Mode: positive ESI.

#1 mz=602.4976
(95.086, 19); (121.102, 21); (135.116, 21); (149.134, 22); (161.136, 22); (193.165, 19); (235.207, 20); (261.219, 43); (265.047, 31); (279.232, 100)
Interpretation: Tentative composition C34H68NO7+. Retention time: 280 s.

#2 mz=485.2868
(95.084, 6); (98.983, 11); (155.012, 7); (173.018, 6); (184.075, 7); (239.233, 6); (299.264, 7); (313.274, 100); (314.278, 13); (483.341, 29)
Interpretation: Likely the lipid LPG 16:0 (C22H45O9P, [M+H]+). Retention time: 211 s.
Fragment ions: m/z 313.274 C19H37O3+

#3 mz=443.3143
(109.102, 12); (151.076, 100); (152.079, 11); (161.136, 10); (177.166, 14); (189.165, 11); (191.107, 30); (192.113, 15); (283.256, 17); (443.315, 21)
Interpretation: Tentative composition C28H43O4+. Class: Prenol lipids. Retention time: 320 s.
Fragment ions: m/z 443.315 precursor; m/z 191.107 C12H15O2+; m/z 189.165 C14H21+; m/z 177.166 C13H21+; m/z 151.076 C9H11O2+; m/z 109.102 C8H13+
Structure candidates for C28H42O4 [M+H]+, most likely first: CC(=CCCC(C)=CCCC1(C)CCc2cc(O)c(C)c(C)c2O1)CCC=C(CO)CO: 0.15; atomaric acid, COc1cc(C)c(O)c(CC2(C)C(C)CCC3(C)C(CCC(=O)O)C(=C(C)C)CCC23)c1: 0.13; CC(=CCCC1(C)CCc2c(C)c(O)cc(C)c2O1)CCC=C(C)CCCC(C)C(=O)O: 0.13; COc1cc(C)c2c(c1)CCC(C)(CCC=C(C)CCC=C(C)CCCC(C)C(=O)O)O2: 0.11; not listed: 0.48

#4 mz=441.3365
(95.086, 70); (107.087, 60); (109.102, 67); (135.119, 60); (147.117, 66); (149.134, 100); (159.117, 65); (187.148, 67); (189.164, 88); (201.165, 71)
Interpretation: The ion is C29H45O3+. Retention time: 203 s.
Fragment ions: m/z 201.165 C15H21+; m/z 189.164 C14H21+; m/z 187.148 C14H19+; m/z 159.117 C12H15+; m/z 147.117 C11H15+; m/z 109.102 C8H13+; m/z 107.087 C8H11+; m/z 95.086 C7H11+

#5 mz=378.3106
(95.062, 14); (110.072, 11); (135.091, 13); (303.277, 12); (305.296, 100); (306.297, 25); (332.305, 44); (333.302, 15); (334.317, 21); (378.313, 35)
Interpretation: C22H40N3O2+; most likely C22H39N3O2 as [M+H]+. No structure assigned. A better scan would help confirm this. Retention time: 181 s.
Fragment ions: m/z 378.313 precursor; m/z 305.296 C20H37N2+; m/z 135.091 C8H11N2+; m/z 110.072 C5H8N3+; m/z 95.062 C5H7N2+
Structure candidates for C22H39N3O2 [M+H]+, most likely first: CCCCCCCCCCCCCCCC1NC(C(=O)O)Cc2[nH]cnc21 (in silico): 0.14; not listed: 0.86

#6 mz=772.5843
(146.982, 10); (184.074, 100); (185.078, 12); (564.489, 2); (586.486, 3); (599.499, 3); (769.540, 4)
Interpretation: Tentative composition C43H83NO8P+. Retention time: 413 s.
Fragment ions: m/z 184.074 C5H15NO4P+

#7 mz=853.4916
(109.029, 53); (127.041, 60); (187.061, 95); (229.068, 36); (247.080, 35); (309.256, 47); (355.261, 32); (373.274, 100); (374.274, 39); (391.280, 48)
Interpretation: Tentative composition C45H73O15+. A better scan would help confirm this. Retention time: 176 s.
Fragment ions: m/z 373.274 C24H37O3+; m/z 187.061 C8H11O5+; m/z 127.041 C6H7O3+; m/z 109.029 C6H5O2+

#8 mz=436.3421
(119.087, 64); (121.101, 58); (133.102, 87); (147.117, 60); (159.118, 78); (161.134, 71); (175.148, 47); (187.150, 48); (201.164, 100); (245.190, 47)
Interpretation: The ion is C26H46NO4+. A better scan would help confirm this. Retention time: 289 s.
Fragment ions: m/z 245.190 C17H25O+; m/z 201.164 C15H21+; m/z 187.150 C14H19+; m/z 175.148 C13H19+; m/z 161.134 C12H17+; m/z 159.118 C12H15+; m/z 147.117 C11H15+; m/z 133.102 C10H13+; m/z 121.101 C9H13+; m/z 119.087 C9H11+

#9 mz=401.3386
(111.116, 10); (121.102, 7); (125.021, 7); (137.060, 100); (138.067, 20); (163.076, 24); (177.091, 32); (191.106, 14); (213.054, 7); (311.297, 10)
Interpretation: C27H45O2+; most likely C27H44O2 as [M+H]+. No structure assigned. A better scan would help confirm this. Retention time: 362 s.
Fragment ions: m/z 311.297 C20H39O2+; m/z 177.091 C11H13O2+; m/z 163.076 C10H11O2+; m/z 137.060 C8H9O2+; m/z 121.102 C9H13+
Structure candidates for C27H44O2 [M+H]+, most likely first: 2,8-dimethyl-2-(4,8,12-trimethyltridecyl)chromen-6-ol, Cc1cc(O)cc2c1OC(C)(CCCC(C)CCCC(C)CCCC(C)C)C=C2: 0.16; CC(=CCCC(C)CCCC1(C)CCc2cc(O)cc(C)c2O1)CCCC(C)C: 0.09; CC(C)=CCCC(C)CCCC(C)CCCC1(C)CCc2cc(O)cc(C)c2O1: 0.08; CC(=CCCC1(C)CCc2cc(O)cc(C)c2O1)CCCC(C)CCCC(C)C: 0.06; not listed: 0.61

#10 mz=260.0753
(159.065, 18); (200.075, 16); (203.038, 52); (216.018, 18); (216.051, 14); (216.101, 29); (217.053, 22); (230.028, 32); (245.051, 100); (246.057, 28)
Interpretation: Tentative composition C14H14NO2S+. A better scan would help confirm this. Retention time: 197 s.

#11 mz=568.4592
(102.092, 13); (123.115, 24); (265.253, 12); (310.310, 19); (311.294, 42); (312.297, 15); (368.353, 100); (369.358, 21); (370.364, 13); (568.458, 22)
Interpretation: Tentative composition C33H62NO6+. A better scan would help confirm this. Retention time: 377 s.
Fragment ions: m/z 568.458 precursor; m/z 368.353 C23H46NO2+; m/z 311.294 C20H39O2+; m/z 265.253 C18H33O+; m/z 102.092 C5H12NO+

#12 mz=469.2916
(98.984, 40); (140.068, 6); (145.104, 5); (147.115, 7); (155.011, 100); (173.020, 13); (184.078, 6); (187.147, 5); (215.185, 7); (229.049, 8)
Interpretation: A weak lead: LPG O-16:1, C22H45O8P, [M+H]+. Retention time: 222 s.
Fragment ions: m/z 229.049 C6H14O7P+; m/z 155.011 C3H8O5P+; m/z 98.984 H4O4P+

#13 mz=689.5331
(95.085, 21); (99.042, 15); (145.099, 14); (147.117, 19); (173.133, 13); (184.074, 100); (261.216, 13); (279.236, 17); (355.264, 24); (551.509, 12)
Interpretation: Small ions: 173.133 C13H17+. No formula scored well. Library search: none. Retention time: 385 s.

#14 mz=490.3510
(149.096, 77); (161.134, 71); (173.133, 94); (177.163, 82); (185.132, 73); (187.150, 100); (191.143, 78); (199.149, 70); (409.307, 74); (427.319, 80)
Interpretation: C29H48NO5+; most likely C29H44O5 as [M+NH4]+. No structure assigned. Retention time: 169 s.
Fragment ions: m/z 199.149 C15H19+; m/z 191.143 C13H19O+; m/z 187.150 C14H19+; m/z 185.132 C14H17+; m/z 173.133 C13H17+; m/z 161.134 C12H17+; m/z 149.096 C10H13O+

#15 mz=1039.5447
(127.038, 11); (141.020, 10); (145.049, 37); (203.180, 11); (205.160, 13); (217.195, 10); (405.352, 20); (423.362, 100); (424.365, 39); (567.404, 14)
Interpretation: Likely 3-Rha(1-2)Ara(1-2)GluA-22-DDMP Soyasaponenol B (NMR), CC1=C(O)C(=O)CC(OC2CC(C)(C)CC3C4=CCC5C6(C)CCC(OC7OC(C(=O)O)C(O)C(O)C7OC7OCC(O)C(O)C7OC7OC(C)C(O)C(O)C7O)C(C)(CO)C6CCC5(C)C4(C)CCC23C)O1 or a close isomer (C53H82O20, [M+H]+). Class: Organooxygen compounds. Retention time: 168 s.
Fragment ions: m/z 423.362 C30H47O+; m/z 405.352 C30H45+; m/z 205.160 C14H21O+; m/z 203.180 C15H23+; m/z 141.020 C6H5O4+
Structure candidates for C53H82O20 [M+H]+, most likely first: 3-Rha(1-2)Ara(1-2)GluA-22-DDMP Soyasaponenol B (NMR), CC1=C(O)C(=O)CC(OC2CC(C)(C)CC3C4=CCC5C6(C)CCC(OC7OC(C(=O)O)C(O)C(O)C7OC7OCC(O)C(O)C7OC7OC(C)C(O)C(O)C7O)C(C)(CO)C6CCC5(C)C4(C)CCC23C)O1: 0.78; not listed: 0.22

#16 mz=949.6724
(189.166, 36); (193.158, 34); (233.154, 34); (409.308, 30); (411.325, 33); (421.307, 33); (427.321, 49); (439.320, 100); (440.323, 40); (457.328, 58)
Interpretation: No formula scored well. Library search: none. Retention time: 160 s.

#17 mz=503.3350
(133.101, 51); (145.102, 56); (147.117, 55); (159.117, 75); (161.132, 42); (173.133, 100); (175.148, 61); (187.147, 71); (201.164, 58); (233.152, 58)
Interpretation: Tentatively ilexgeninA, CC1CCC2(C(=O)O)CCC3(C)C(=CCC4C5(C)CCC(O)C(C)(C(=O)O)C5CCC43C)C2C1(C)O or a related isomer (C30H46O6, [M+H]+). Retention time: 162 s.
Fragment ions: m/z 201.164 C15H21+; m/z 175.148 C13H19+; m/z 173.133 C13H17+; m/z 161.132 C12H17+; m/z 159.117 C12H15+; m/z 147.117 C11H15+; m/z 145.102 C11H13+; m/z 133.101 C10H13+

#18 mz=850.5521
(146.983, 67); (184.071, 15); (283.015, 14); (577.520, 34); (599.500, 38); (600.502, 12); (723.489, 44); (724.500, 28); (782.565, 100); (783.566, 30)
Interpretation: No formula scored well. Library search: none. Retention time: 481 s.

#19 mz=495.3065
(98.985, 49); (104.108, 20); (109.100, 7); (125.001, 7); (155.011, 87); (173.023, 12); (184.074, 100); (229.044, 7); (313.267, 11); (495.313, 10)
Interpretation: Small ions: 104.108 C5H14NO+. Commonly read as 104.108 (choline), though other structures fit. No formula scored well. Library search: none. Retention time: 234 s.

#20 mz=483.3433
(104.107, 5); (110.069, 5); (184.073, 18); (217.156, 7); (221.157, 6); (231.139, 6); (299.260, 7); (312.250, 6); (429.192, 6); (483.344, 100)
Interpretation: Small ions: 104.107 C5H14NO+. Commonly read as 104.107 (choline), though other structures fit. No formula scored well. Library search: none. Retention time: 191 s.

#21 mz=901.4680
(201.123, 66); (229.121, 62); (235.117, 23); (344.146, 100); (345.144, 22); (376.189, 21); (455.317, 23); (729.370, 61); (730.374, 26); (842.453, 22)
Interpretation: No formula scored well. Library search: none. Retention time: 171 s.

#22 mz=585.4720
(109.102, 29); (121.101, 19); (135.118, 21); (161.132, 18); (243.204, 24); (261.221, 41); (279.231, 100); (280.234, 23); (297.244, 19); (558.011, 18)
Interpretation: Small ions: 161.132 C12H17+, 135.118 C10H15+, 121.101 C9H13+, 109.102 C8H13+. No formula scored well. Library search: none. Retention time: 280 s.

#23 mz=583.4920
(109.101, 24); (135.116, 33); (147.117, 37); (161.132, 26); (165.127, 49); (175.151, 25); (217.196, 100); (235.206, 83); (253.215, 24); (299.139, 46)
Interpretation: Small ions: 147.117 C11H15+. No formula scored well. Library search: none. Retention time: 405 s.

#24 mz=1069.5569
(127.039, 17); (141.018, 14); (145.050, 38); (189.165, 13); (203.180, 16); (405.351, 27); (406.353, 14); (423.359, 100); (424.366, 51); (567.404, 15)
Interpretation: The ion is C54H85O21+. Retention time: 165 s.

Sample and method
Source: Mus musculus
Acquired on: impact
Material: feces
Genotype: ApoE knockout
Study: ApoE-Knockout Mice Hypoxia Antibiotics
Accession: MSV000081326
